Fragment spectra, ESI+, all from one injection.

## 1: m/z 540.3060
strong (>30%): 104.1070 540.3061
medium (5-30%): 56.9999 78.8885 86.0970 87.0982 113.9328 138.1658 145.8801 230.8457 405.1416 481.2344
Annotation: Tentatively the lipid LPC 18:3 (C26H48NO7P, [M+Na]+). A better scan would help confirm this. Retention time: 17.4 min.

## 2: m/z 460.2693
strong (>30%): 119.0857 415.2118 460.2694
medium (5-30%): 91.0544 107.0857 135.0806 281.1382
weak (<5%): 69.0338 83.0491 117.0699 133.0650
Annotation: Ion formula probably C26H38NO6+. A better scan would help confirm this. Retention time: 17.4 min.

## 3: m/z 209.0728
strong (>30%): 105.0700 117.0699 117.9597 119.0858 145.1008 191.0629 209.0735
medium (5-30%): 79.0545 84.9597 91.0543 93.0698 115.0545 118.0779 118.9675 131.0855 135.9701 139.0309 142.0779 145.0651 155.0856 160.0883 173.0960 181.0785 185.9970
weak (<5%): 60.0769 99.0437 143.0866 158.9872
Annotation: Ion formula probably C12H14ClO+. Retention time: 17.5 min.

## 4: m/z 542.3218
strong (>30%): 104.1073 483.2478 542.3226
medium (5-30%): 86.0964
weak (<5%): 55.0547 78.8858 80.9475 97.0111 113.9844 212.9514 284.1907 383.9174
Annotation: Ion formula probably C26H50NNaO7P+. Likely class: Glycerophospholipids. Retention time: 17.8 min.

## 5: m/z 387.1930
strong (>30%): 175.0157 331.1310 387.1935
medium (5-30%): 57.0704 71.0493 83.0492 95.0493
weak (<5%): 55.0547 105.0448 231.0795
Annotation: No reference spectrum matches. Ranked ion formulas (unconfirmed): C24H28NaO3+ (80% of fragment height). Mass differences fit C4H8 to 331.1310. Fragments with one fitting formula: 95.0493 C6H7O+, 71.0493 C4H7O+, 57.0704 C4H9+. Retention time: 17.4 min.

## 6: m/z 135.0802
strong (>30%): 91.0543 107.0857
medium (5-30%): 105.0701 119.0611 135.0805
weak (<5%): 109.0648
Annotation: Likely formula C9H10O ([M+H]+, ion C9H11O+). Retention time: 17.4 min.
Ranked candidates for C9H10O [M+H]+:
  3,4-Dimethylbenzaldehyde, Cc1ccc(C=O)cc1C: 0.15
  2,4-Dimethylbenzaldehyde, Cc1ccc(C=O)c(C)c1: 0.07
  3,5-Dimethylbenzaldehyde, Cc1cc(C)cc(C=O)c1: 0.04
  something else: 0.74

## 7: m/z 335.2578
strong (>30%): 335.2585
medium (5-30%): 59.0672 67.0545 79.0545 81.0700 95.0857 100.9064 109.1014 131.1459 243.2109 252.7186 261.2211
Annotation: Tentatively the lipid MG 18:3 (C21H36O4, [M+H-H2O]+). Retention time: 17.3 min.

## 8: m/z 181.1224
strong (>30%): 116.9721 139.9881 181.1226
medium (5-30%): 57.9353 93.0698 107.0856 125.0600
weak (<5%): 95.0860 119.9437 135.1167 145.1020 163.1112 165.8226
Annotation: Ion formula C11H17O2+; adduct and structure open. A better scan would help confirm this. Retention time: 18.0 min.

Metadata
Source: Camellia sinensis
Mass spectrometer: Thermo Q-Exactive Focus
Run details: material: dark tea leaves; treatment: Fuzhuan brick tea; factory: Hunan Yiyang Tea Factory Co. Ltd; time: 1 years storage
Dataset: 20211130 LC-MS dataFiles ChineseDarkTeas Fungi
